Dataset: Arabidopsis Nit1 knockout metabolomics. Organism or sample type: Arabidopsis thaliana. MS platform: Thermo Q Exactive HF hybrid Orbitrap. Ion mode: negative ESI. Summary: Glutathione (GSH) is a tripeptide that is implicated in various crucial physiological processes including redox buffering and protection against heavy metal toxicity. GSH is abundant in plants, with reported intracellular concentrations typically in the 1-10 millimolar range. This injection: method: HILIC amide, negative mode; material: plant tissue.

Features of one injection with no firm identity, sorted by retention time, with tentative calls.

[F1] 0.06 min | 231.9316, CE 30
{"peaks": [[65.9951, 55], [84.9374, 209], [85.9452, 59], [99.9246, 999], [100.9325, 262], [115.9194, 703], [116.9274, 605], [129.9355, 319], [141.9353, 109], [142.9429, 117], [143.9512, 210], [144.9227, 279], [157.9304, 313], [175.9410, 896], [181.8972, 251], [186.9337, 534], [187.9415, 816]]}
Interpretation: Reads as inorganic or metal-containing ion.

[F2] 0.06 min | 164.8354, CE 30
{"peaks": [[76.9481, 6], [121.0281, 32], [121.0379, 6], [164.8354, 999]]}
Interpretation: Reads as inorganic or metal-containing ion. This scan alone may not settle the call.

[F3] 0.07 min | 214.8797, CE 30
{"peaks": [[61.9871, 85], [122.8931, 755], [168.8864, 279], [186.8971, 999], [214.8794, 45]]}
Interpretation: Reads as inorganic or metal-containing ion.
